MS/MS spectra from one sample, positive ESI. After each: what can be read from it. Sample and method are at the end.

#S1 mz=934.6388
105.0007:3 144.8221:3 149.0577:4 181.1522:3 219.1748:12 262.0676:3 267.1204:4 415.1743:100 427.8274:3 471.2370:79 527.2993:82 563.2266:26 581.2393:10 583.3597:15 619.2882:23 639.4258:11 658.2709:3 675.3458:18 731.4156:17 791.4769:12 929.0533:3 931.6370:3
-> [M+NH4]+ of C56H84O10; best candidate, uncertain: CC(C)(C)c1cc(CCC(=O)OCC(CO)(COC(=O)CCc2cc(C(C)(C)C)c(O)c(C(C)(C)C)c2)COC(=O)CCc2cc(C(C)(C)C)c(O)c(C(C)(C)C)c2)cc(C(C)(C)C)c1O. Estimated probability 0.69. RT 45.8 min.
Ranked candidates for C56H84O10 [M+NH4]+: CC(C)(C)c1cc(CCC(=O)OCC(CO)(COC(=O)CCc2cc(C(C)(C)C)c(O)c(C(C)(C)C)c2)COC(=O)CCc2cc(C(C)(C)C)c(O)c(C(C)(C)C)c2)cc(C(C)(C)C)c1O, p=0.69 | something else, p=0.31
Peak assignments: 219.1748 = C15H23O+ | 415.1743 = C23H27O7+ | 471.2370 = C27H35O7+ | 527.2993 = C31H43O7+ | 581.2393 = C32H37O10+ | 583.3597 = C35H51O7+ | 639.4258 = C39H59O7+ | 791.4769 = C47H67O10+

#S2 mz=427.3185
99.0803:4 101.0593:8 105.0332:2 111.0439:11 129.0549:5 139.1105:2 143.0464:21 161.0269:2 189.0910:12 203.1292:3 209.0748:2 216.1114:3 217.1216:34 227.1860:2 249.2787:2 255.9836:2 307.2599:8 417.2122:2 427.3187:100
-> Best ion formula, uncertain: C26H44NaO3+. Estimated probability 0.57. RT 45.9 min.
Ranked candidates for C26H44O3 [M+Na]+: 1-(4-hydroxyphenyl)ethyl octadecanoate, CCCCCCCCCCCCCCCCCC(=O)OC(C)c1ccc(O)cc1, p=0.24 | something else, p=0.76
Peak assignments: 99.0803 = C6H11O+ | 101.0593 = C5H9O2+ | 105.0332 = C7H5O+ | 111.0439 = C6H7O2+ | 129.0549 = C6H9O3+ | 139.1105 = C9H15O+ | 143.0464 = C8H8NaO+ | 189.0910 = C12H13O2+ | 217.1216 = C14H17O2+ | 307.2599 = C18H36NaO2+ | 427.3187 = C26H44NaO3+ (precursor)

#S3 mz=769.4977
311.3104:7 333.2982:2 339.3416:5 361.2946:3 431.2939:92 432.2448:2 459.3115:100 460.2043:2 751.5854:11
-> Best ion formula, uncertain: C40H75NaO10P+. This ion alone may not settle the call. RT 46.1 min.

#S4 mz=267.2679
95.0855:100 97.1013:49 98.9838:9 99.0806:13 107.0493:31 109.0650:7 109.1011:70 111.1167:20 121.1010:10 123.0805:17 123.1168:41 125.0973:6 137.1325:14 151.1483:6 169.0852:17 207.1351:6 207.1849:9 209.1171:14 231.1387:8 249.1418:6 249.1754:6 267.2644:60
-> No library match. Tentative formulas, best first: C18H35O+ 0.70. If C18H35O+: main product ions: 151.1483 C11H19+, 137.1325 C10H17+, 123.1168 C9H15+, 121.1010 C9H13+, 111.1167 C8H15+, 109.1011 C8H13+, 99.0806 C6H11O+, 97.1013 C7H13+, 95.0855 C7H11+. RT 46.1 min.

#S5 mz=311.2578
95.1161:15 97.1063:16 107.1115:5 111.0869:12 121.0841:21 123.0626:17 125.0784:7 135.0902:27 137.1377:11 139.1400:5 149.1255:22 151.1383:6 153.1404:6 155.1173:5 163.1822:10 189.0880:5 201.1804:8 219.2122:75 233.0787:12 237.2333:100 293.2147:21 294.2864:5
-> Best ion formula, uncertain: C19H35O3+. Much of the strong signal is not assigned to this ion. RT 46.3 min.

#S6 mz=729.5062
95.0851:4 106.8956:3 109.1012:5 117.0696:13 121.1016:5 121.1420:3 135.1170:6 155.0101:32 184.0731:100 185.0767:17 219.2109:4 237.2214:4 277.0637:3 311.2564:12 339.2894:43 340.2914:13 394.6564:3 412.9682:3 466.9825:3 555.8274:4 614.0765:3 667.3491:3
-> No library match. No confident formula. Fragments with one fitting formula: 135.1170 C10H15+, 121.1016 C9H13+, 117.0696 C9H9+. RT 46.3 min.

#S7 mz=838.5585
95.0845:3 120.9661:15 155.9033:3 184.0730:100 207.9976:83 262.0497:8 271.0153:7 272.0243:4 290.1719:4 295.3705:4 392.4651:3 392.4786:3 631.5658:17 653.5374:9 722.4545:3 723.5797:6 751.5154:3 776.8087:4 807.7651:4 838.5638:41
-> A weak lead: PS 40:5, C46H80NO10P, [M+H]+. This scan alone may not settle the call. Estimated probability 0.60. RT 46.5 min.
Peak assignments: 184.0730 = C5H15NO4P+ | 271.0153 = C14H8O4P+ | 631.5658 = C41H75O4+ | 838.5638 = C46H81NO10P+ (precursor)

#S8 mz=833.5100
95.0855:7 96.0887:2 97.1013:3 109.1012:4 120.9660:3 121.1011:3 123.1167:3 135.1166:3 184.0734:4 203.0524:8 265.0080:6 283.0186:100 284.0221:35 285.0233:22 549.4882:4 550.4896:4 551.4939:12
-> Best ion formula, uncertain: C41H79NaO13P+. Class: Glycerophospholipids. Estimated probability 0.54. RT 46.6 min.
Peak assignments: 95.0855 = C7H11+ | 203.0524 = C6H12NaO6+ | 265.0080 = C6H11NaO8P+ | 283.0186 = C6H13NaO9P+

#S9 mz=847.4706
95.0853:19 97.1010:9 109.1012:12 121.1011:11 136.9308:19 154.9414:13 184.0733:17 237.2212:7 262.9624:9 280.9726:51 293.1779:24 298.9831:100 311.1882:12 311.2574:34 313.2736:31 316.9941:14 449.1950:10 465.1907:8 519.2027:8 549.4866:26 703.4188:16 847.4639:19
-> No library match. No confident formula. Fragments with one fitting formula: 121.1011 C9H13+, 109.1012 C8H13+, 97.1010 C7H13+, 95.0853 C7H11+. RT 46.8 min.

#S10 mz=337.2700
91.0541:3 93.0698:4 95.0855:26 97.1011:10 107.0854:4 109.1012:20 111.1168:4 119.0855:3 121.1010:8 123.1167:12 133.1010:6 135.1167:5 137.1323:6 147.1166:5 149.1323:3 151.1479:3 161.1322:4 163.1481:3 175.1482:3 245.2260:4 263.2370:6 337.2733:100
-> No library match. No confident formula. Fragments with one fitting formula: 137.1323 C10H17+, 135.1167 C10H15+, 133.1010 C10H13+, 123.1167 C9H15+, 121.1010 C9H13+, 119.0855 C9H11+, 111.1168 C8H15+, 109.1012 C8H13+, 107.0854 C8H11+, 97.1011 C7H13+, 95.0855 C7H11+, 93.0698 C7H9+, 91.0541 C7H7+. RT 46.8 min.

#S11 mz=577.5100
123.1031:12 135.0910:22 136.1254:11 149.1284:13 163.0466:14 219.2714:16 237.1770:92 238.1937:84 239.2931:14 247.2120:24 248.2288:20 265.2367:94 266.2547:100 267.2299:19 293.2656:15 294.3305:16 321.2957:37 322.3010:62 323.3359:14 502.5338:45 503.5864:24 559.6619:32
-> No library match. No confident formula. Fragments with one fitting formula: 135.0910 C8H11N2+. RT 47.0 min.

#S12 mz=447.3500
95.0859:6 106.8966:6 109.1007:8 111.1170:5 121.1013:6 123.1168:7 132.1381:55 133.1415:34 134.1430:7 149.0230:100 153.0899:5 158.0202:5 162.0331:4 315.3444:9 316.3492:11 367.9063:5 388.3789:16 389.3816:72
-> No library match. No confident formula. Fragments with one fitting formula: 132.1381 C7H18NO+, 123.1168 C9H15+, 121.1013 C9H13+, 111.1170 C8H15+, 109.1007 C8H13+, 95.0859 C7H11+. RT 47.1 min.

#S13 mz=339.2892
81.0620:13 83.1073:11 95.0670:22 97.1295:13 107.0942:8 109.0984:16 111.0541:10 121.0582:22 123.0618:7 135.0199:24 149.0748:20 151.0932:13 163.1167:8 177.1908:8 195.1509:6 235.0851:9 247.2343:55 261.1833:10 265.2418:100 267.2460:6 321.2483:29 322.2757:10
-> Composition C21H39O3+; not identified further. This scan alone may not settle the call. Much of the strong signal is not assigned to this ion. RT 47.2 min.

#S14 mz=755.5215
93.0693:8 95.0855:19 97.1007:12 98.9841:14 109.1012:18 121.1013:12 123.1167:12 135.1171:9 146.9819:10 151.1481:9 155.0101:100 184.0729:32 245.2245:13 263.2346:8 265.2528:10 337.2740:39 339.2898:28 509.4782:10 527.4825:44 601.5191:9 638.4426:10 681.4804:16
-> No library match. No confident formula. Fragments with one fitting formula: 151.1481 C11H19+, 135.1171 C10H15+, 123.1167 C9H15+, 121.1013 C9H13+, 109.1012 C8H13+, 97.1007 C7H13+, 95.0855 C7H11+, 93.0693 C7H9+. RT 47.3 min.

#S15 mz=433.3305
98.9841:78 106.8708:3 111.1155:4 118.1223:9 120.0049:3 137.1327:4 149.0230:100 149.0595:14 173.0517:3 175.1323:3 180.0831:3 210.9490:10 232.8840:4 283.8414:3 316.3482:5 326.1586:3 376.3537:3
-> Best ion formula, uncertain: C27H45O4+. Estimated probability 0.58. RT 47.5 min.
Ranked candidates for C27H44O4 [M+H]+: 2-O-decyl 1-O-nonyl benzene-1,2-dicarboxylate, CCCCCCCCCCOC(=O)c1ccccc1C(=O)OCCCCCCCCC, p=0.16 | something else, p=0.84
Peak assignments: 149.0230 = C8H5O3+ | 149.0595 = C9H9O2+

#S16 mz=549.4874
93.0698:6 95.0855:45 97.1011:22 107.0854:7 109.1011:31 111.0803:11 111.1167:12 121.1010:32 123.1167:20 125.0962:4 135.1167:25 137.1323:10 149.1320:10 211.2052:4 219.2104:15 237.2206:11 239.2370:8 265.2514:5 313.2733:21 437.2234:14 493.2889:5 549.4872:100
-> Ion C35H65O4+, likely [M+H-H2O]+ of C35H66O5; structure open. Class: Glycerolipids. Estimated probability 0.90. RT 47.7 min.
Peak assignments: 93.0698 = C7H9+ | 95.0855 = C7H11+ | 97.1011 = C7H13+ | 107.0854 = C8H11+ | 109.1011 = C8H13+ | 111.0803 = C7H11O+ | 111.1167 = C8H15+ | 121.1010 = C9H13+ | 123.1167 = C9H15+ | 125.0962 = C8H13O+ | 135.1167 = C10H15+ | 137.1323 = C10H17+ | 149.1320 = C11H17+ | 211.2052 = C14H27O+ | 219.2104 = C16H27+ | 237.2206 = C16H29O+ | 239.2370 = C16H31O+ | 265.2514 = C18H33O+ | 313.2733 = C19H37O3+ | 549.4872 = C35H65O4+ (precursor)

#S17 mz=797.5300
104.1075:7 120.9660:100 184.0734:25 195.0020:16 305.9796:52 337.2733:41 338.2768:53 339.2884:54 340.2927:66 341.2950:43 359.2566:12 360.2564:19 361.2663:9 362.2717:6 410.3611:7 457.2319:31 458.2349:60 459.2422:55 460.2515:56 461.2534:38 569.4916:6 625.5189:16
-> Best ion formula, uncertain: C44H78O10P+. This ion alone may not settle the call. Much of the strong signal is not assigned to this ion. RT 47.7 min.

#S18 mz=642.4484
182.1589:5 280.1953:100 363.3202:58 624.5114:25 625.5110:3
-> Composition C35H65NO7P+; not identified further. Class: Glycerophospholipids. This scan alone may not settle the call. Estimated probability 0.98. RT 48.2 min.

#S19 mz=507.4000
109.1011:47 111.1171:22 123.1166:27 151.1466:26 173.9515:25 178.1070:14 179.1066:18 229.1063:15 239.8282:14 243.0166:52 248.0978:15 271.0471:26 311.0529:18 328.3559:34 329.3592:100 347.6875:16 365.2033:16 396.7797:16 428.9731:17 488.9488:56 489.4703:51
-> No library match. No confident formula. Fragments with one fitting formula: 123.1166 C9H15+, 111.1171 C8H15+, 109.1011 C8H13+. RT 48.2 min.

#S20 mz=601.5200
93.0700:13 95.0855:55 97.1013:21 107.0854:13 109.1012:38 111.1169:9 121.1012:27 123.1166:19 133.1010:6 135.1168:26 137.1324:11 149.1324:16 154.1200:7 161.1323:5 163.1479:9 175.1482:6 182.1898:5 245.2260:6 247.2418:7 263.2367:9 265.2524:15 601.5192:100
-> Ion C39H69O4+, likely [M+H-H2O]+ of C39H70O5; structure open. Estimated probability 0.83. RT 48.2 min.
Peak assignments: 93.0700 = C7H9+ | 95.0855 = C7H11+ | 97.1013 = C7H13+ | 107.0854 = C8H11+ | 109.1012 = C8H13+ | 111.1169 = C8H15+ | 121.1012 = C9H13+ | 123.1166 = C9H15+ | 133.1010 = C10H13+ | 135.1168 = C10H15+ | 137.1324 = C10H17+ | 149.1324 = C11H17+ | 161.1323 = C12H17+ | 163.1479 = C12H19+ | 175.1482 = C13H19+ | 245.2260 = C18H29+ | 247.2418 = C18H31+ | 263.2367 = C18H31O+ | 265.2524 = C18H33O+ | 601.5192 = C39H69O4+ (precursor)

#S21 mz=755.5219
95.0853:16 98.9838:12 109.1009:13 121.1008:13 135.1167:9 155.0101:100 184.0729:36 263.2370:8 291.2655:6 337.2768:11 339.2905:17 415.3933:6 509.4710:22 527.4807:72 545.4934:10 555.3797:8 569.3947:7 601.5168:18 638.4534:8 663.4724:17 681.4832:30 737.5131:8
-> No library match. Tentative formulas, best first: C42H76O9P+ 0.64. If right, neutral C42H75O9P, [M+H]+. If C42H76O9P+: peaks explained: 737.5131 C42H74O8P+, 681.4832 C39H70O7P+, 663.4724 C39H68O6P+, 601.5168 C39H69O4+, 569.3947 C32H58O6P+, 555.3797 C31H56O6P+, 545.4934 C36H65O3+, 527.4807 C36H63O2+, 509.4710 C36H61O+, 415.3933 C29H51O+, 339.2905 C21H39O3+, 263.2370 C18H31O+, 155.0101 C3H8O5P+, 135.1167 C10H15+, 121.1008 C9H13+, 109.1009 C8H13+, 98.9838 H4O4P+, 95.0853 C7H11+. RT 48.4 min.

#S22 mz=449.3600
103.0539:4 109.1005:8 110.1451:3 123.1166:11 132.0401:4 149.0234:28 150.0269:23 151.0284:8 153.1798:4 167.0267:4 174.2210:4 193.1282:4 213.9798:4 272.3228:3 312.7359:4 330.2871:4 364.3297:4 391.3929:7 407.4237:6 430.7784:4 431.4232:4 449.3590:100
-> Best ion formula, uncertain: C26H50NaO4+. This ion alone may not settle the call. RT 48.5 min.

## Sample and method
Organism or sample type: Homo sapiens
MS platform: LTQ Orbitrap Velos
Method: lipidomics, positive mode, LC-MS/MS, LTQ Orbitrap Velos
Treatment: icMERS-CoV infection
Extract: MPLEx chloroform/methanol, lipid phase
Material: primary human airway epithelial cells
Time: 0 h
Project: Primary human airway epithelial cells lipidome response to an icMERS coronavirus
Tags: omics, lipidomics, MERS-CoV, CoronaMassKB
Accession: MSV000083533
